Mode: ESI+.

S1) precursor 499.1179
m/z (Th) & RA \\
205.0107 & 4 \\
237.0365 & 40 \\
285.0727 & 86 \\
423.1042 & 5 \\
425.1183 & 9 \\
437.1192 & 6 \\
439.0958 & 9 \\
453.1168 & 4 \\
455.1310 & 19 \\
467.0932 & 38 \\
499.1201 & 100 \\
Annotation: Precursor loses CH4O to 467.0932, C2H2O3 to 425.1183. tR 4.6 min.

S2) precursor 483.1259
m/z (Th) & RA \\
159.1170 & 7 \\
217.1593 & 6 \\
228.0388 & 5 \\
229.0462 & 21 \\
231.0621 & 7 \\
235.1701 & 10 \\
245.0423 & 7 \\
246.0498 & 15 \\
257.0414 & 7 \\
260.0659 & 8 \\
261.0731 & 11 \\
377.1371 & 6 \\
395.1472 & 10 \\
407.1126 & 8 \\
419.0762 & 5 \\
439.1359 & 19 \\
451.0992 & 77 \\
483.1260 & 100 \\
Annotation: Tentative composition C23H24NaO10+. (p = 0.66). tR 4.5 min.
Peak formulas, by exact mass: 159.1170 = C12H15+; 217.1593 = C15H21O+; 231.0621 = C11H12NaO4+; 245.0423 = C11H10NaO5+; 246.0498 = C11H11NaO5+•; 257.0414 = C12H10NaO5+; 261.0731 = C12H14NaO5+; 377.1371 = C21H22NaO5+; 395.1472 = C21H24NaO6+; 407.1126 = C23H19O7+; 439.1359 = C22H24NaO8+; 451.0992 = C22H20NaO9+; 483.1260 = precursor

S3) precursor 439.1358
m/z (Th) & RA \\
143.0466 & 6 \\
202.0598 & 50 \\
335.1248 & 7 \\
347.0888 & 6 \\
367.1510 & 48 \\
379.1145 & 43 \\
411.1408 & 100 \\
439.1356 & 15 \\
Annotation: Ion C22H24NaO8+, likely [M+Na]+ of C22H24O8; structure open. (p = 0.81). tR 5.0 min.
Peak formulas, by exact mass: 143.0466 = C8H8NaO+; 202.0598 = C10H11NaO3+•; 335.1248 = C19H20NaO4+; 347.0888 = C19H16NaO5+; 367.1510 = C20H24NaO5+; 379.1145 = C20H20NaO6+; 411.1408 = C21H24NaO7+; 439.1356 = precursor

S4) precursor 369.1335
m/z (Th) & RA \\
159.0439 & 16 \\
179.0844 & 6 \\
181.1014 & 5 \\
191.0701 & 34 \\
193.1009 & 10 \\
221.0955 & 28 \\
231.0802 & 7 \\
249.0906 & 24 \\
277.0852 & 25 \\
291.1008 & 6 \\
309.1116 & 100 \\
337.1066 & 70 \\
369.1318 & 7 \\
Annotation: Ion C21H21O6+, likely [M+H]+ of C21H20O6; structure open. (p = 0.76). tR 4.7 min.
Peak formulas, by exact mass: 159.0439 = C10H7O2+; 181.1014 = C14H13+; 191.0701 = C11H11O3+; 193.1009 = C15H13+; 221.0955 = C16H13O+; 231.0802 = C17H11O+; 249.0906 = C17H13O2+; 309.1116 = C19H17O4+; 337.1066 = C20H17O5+; 369.1318 = precursor

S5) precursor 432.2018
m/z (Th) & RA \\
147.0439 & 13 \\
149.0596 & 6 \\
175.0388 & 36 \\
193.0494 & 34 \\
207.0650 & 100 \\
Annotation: Ion C23H30NO7+, likely [M+NH4]+ of C23H26O7; structure open. (p = 0.87). tR 5.0 min.
Peak formulas, by exact mass: 147.0439 = C9H7O2+; 149.0596 = C9H9O2+; 175.0388 = C10H7O3+; 193.0494 = C10H9O4+; 207.0650 = C11H11O4+

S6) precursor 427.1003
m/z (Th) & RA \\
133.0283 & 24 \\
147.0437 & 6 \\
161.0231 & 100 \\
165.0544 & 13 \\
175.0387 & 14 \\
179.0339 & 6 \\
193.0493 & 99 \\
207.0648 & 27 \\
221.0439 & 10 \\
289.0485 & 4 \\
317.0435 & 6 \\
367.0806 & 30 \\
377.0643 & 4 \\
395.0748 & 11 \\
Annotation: Tentative composition C22H19O9+. This scan alone may not settle the call. (p = 0.60). tR 4.6 min.
Peak formulas, by exact mass: 133.0283 = C8H5O2+; 147.0437 = C9H7O2+; 161.0231 = C9H5O3+; 165.0544 = C9H9O3+; 175.0387 = C10H7O3+; 179.0339 = C9H7O4+; 193.0493 = C10H9O4+; 207.0648 = C11H11O4+; 221.0439 = C11H9O5+; 367.0806 = C20H15O7+

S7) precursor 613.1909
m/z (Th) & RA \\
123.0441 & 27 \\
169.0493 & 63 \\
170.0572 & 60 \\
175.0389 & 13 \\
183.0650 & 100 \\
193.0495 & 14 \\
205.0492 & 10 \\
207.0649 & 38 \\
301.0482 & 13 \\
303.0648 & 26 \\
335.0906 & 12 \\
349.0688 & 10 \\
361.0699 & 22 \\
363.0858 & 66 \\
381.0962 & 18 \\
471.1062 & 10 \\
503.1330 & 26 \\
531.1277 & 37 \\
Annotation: Ion C31H33O13+, likely [M+H]+ of C31H32O13; structure open. (p = 0.86). tR 4.5 min.
Peak formulas, by exact mass: 123.0441 = C7H7O2+; 169.0493 = C8H9O4+; 170.0572 = C8H10O4+•; 175.0389 = C10H7O3+; 183.0650 = C9H11O4+; 193.0495 = C10H9O4+; 205.0492 = C11H9O4+; 207.0649 = C11H11O4+; 303.0648 = C19H11O4+; 361.0699 = C21H13O6+; 363.0858 = C21H15O6+; 381.0962 = C21H17O7+; 503.1330 = C28H23O9+; 531.1277 = C29H23O10+

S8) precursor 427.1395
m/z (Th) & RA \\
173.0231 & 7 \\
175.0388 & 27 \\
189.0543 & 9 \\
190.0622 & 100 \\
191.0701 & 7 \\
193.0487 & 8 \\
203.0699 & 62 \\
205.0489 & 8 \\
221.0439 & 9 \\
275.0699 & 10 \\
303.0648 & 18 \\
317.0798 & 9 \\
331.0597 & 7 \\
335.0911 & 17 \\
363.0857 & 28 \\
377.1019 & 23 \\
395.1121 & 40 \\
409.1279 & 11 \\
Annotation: Likely metal adduct ion. (p = 0.53). tR 4.9 min.

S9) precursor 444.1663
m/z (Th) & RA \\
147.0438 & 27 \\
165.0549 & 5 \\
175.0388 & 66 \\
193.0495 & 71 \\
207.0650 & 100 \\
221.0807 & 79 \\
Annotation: No confident match or formula. tR 5.0 min.

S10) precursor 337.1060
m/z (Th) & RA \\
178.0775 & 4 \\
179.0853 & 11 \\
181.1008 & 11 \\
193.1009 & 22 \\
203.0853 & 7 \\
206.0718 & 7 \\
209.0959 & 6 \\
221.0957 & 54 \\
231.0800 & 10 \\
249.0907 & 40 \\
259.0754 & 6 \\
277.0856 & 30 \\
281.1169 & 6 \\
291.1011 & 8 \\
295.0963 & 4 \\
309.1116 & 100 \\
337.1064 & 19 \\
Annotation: Tentative composition C20H17O5+. (p = 0.66). tR 4.7 min.
Peak formulas, by exact mass: 179.0853 = C14H11+; 181.1008 = C14H13+; 193.1009 = C15H13+; 203.0853 = C16H11+; 209.0959 = C15H13O+; 221.0957 = C16H13O+; 231.0800 = C17H11O+; 249.0907 = C17H13O2+; 259.0754 = C18H11O2+; 277.0856 = C18H13O3+; 281.1169 = C18H17O3+; 291.1011 = C19H15O3+; 295.0963 = C18H15O4+; 309.1116 = C19H17O4+; 337.1064 = precursor

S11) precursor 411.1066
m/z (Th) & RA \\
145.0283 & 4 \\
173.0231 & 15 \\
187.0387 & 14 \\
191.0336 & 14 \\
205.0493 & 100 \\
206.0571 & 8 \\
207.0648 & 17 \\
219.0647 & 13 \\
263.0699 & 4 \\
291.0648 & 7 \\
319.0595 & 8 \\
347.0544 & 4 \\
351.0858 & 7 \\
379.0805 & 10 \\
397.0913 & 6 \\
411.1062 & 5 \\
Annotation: Tentative composition C22H19O8+. (p = 0.52). tR 4.6 min.
Peak formulas, by exact mass: 145.0283 = C9H5O2+; 187.0387 = C11H7O3+; 191.0336 = C10H7O4+; 205.0493 = C11H9O4+; 207.0648 = C11H11O4+; 219.0647 = C12H11O4+; 263.0699 = C17H11O3+; 291.0648 = C18H11O4+; 319.0595 = C19H11O5+; 347.0544 = C20H11O6+; 351.0858 = C20H15O6+; 379.0805 = C21H15O7+; 397.0913 = C21H17O8+; 411.1062 = precursor

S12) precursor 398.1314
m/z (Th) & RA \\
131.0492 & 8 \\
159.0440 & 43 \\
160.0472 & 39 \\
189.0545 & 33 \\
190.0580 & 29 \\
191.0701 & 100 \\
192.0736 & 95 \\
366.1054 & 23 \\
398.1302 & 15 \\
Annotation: Composition C22H21O7+; not identified further. The selected precursor is its M+1 isotope peak. tR 5.0 min.

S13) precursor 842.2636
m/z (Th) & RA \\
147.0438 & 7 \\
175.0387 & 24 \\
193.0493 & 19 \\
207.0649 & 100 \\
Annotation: Tentative composition C44H44NO16+. Another ion of the same compound would help confirm this. (p = 0.75). tR 4.7 min.
Peak formulas, by exact mass: 147.0438 = C9H7O2+; 175.0387 = C10H7O3+; 193.0493 = C10H9O4+; 207.0649 = C11H11O4+

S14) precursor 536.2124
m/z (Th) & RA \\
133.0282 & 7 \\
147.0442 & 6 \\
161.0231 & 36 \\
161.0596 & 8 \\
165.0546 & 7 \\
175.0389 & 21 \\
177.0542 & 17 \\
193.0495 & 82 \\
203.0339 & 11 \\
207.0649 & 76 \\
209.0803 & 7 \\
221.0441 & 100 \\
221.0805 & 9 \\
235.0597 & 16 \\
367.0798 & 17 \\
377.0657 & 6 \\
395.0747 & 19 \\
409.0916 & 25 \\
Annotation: Ion C26H34NO11+, likely [M+NH4]+ of C26H30O11; structure open. (p = 0.84). tR 4.6 min.
Peak formulas, by exact mass: 133.0282 = C8H5O2+; 147.0442 = C9H7O2+; 161.0231 = C9H5O3+; 161.0596 = C10H9O2+; 165.0546 = C9H9O3+; 175.0389 = C10H7O3+; 177.0542 = C10H9O3+; 193.0495 = C10H9O4+; 203.0339 = C11H7O4+; 207.0649 = C11H11O4+; 209.0803 = C11H13O4+; 221.0441 = C11H9O5+; 221.0805 = C12H13O4+; 235.0597 = C12H11O5+

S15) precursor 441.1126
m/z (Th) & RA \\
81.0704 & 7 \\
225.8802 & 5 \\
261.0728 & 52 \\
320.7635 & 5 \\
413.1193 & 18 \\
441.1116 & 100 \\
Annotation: Formula candidates: C20H26O7PS+ (score 0.65, explains 76%); C25H22NaO4S+ (score 0.10, explains 76%). If right, neutral C20H25O7PS, [M+H]+. If C20H26O7PS+: peaks explained: 413.1193 C19H26O6PS+, 261.0728 C18H13S+, 81.0704 C6H9+. Precursor loses CO to 413.1193. tR 4.9 min.

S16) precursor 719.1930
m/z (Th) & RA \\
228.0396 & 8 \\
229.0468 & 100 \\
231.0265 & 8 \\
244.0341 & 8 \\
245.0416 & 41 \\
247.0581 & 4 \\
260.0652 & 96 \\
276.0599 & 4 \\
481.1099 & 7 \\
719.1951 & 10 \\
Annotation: Tentative composition C35H36NaO15+. Another ion of the same compound would help confirm this. (p = 0.72). tR 5.1 min.
Peak formulas, by exact mass: 229.0468 = C11H10NaO4+; 231.0265 = C10H8NaO5+; 245.0416 = C11H10NaO5+; 247.0581 = C11H12NaO5+; 260.0652 = C12H13NaO5+•; 481.1099 = C23H22NaO10+; 719.1951 = precursor

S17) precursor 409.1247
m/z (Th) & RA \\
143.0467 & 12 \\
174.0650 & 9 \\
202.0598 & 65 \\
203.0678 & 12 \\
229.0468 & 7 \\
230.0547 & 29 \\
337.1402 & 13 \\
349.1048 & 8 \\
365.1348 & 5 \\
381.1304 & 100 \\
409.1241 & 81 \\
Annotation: Ion C21H22NaO7+, likely [M+Na]+ of C21H22O7; structure open. (p = 0.86). tR 5.0 min.
Peak formulas, by exact mass: 143.0467 = C8H8NaO+; 202.0598 = C10H11NaO3+•; 203.0678 = C10H12NaO3+; 229.0468 = C11H10NaO4+; 230.0547 = C11H11NaO4+•; 349.1048 = C19H18NaO5+; 381.1304 = C20H22NaO6+; 409.1241 = precursor

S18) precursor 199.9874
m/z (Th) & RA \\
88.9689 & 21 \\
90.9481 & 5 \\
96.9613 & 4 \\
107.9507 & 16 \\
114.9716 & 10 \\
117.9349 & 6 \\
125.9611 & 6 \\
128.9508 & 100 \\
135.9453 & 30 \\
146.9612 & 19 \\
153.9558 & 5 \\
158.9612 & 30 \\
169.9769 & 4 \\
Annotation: Likely inorganic or metal-containing ion. (p = 0.80). tR 4.8 min.

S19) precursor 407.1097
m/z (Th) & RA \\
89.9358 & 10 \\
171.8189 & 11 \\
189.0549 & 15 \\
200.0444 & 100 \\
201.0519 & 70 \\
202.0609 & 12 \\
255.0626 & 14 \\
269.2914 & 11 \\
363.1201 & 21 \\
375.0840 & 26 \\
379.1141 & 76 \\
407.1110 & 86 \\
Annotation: Tentative composition C21H20NaO7+. (p = 0.80). tR 4.8 min.
Peak formulas, by exact mass: 189.0549 = C11H9O3+; 200.0444 = C10H9NaO3+•; 201.0519 = C10H10NaO3+; 202.0609 = C10H11NaO3+•; 255.0626 = C13H12NaO4+; 363.1201 = C20H20NaO5+; 375.0840 = C20H16NaO6+; 407.1110 = precursor

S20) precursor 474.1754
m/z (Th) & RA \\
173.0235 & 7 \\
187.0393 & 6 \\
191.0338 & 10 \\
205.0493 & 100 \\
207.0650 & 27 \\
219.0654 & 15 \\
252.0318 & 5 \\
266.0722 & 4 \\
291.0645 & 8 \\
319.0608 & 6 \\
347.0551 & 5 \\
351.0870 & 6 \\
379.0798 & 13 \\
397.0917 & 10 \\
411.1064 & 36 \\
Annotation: Ion C24H28NO9+, likely [M+NH4]+ of C24H24O9; structure open. (p = 0.89). tR 4.6 min.
Peak formulas, by exact mass: 187.0393 = C11H7O3+; 191.0338 = C10H7O4+; 205.0493 = C11H9O4+; 207.0650 = C11H11O4+; 219.0654 = C12H11O4+; 397.0917 = C21H17O8+

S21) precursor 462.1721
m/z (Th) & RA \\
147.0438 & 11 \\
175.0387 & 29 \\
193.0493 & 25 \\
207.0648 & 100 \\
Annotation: Formula candidates: C27H28NO4S+ (score 0.59, explains 95%); C21H29NNaO9+ (score 0.09, explains 92%); C19H32N3O6S2+ (score 0.09, explains 92%). If right, neutral C27H27NO4S, [M+H]+. If C27H28NO4S+: assigned ions: 207.0648 C11H11O4+, 193.0493 C10H9O4+, 175.0387 C10H7O3+, 147.0438 C9H7O2+. tR 5.0 min.

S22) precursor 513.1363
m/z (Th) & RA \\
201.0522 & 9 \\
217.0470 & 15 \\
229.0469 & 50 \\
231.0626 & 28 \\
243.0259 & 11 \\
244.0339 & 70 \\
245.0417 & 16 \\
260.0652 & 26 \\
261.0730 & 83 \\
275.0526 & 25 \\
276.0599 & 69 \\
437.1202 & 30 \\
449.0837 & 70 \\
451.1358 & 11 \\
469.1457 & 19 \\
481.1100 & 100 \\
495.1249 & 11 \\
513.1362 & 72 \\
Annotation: Ion C24H26NaO11+, likely [M+Na]+ of C24H26O11; structure open. (p = 0.88). tR 4.5 min.
Peak formulas, by exact mass: 201.0522 = C10H10NaO3+; 217.0470 = C10H10NaO4+; 229.0469 = C11H10NaO4+; 231.0626 = C11H12NaO4+; 243.0259 = C11H8NaO5+; 244.0339 = C11H9NaO5+•; 245.0417 = C11H10NaO5+; 260.0652 = C12H13NaO5+•; 261.0730 = C12H14NaO5+; 275.0526 = C12H12NaO6+; 276.0599 = C12H13NaO6+•; 437.1202 = C22H22NaO8+; 451.1358 = C23H24NaO8+; 481.1100 = C23H22NaO10+; 513.1362 = precursor

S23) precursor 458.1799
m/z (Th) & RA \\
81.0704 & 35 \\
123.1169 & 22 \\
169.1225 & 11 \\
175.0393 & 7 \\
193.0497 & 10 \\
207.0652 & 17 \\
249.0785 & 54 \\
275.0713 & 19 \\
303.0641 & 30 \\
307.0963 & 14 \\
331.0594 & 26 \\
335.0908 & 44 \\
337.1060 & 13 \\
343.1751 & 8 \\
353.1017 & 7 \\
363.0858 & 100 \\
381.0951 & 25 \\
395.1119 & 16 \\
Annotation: Tentative composition C24H28NO8+. This scan alone may not settle the call. (p = 0.89). tR 4.9 min.
Peak formulas, by exact mass: 81.0704 = C6H9+; 123.1169 = C9H15+; 169.1225 = C10H17O2+; 175.0393 = C10H7O3+; 193.0497 = C10H9O4+; 207.0652 = C11H11O4+; 249.0785 = C16H11NO2+•; 307.0963 = C19H15O4+; 353.1017 = C20H17O6+; 363.0858 = C21H15O6+; 395.1119 = C22H19O7+

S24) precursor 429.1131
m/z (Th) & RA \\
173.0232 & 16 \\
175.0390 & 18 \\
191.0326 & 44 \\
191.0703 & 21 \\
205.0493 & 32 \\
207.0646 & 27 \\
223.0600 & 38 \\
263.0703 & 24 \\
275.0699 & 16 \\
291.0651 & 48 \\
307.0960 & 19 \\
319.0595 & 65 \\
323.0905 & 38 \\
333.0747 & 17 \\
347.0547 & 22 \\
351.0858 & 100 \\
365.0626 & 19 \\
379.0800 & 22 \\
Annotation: Likely metal adduct ion. (p = 0.63). tR 4.5 min.

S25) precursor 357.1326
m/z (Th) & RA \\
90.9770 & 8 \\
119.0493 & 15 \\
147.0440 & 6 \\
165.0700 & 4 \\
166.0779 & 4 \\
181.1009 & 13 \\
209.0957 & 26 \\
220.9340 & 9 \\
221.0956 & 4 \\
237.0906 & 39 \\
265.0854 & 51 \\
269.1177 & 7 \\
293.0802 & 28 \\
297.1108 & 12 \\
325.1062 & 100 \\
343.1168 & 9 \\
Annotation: Ion C20H21O6+, likely [M+H]+ of C20H20O6; structure open. (p = 0.86). tR 4.6 min.
Peak formulas, by exact mass: 119.0493 = C8H7O+; 147.0440 = C9H7O2+; 165.0700 = C13H9+; 181.1009 = C14H13+; 209.0957 = C15H13O+; 221.0956 = C16H13O+; 237.0906 = C16H13O2+; 265.0854 = C17H13O3+; 269.1177 = C17H17O3+; 293.0802 = C18H13O4+

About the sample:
Source: Stachytarpheta cayennensis
MS platform: Q Exactive
Latitude and longitude as deposited: 21.62 N, 158.01 W
Extract: methanol-water (4:1)
Method: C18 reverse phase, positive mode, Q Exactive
Material: plant
Project: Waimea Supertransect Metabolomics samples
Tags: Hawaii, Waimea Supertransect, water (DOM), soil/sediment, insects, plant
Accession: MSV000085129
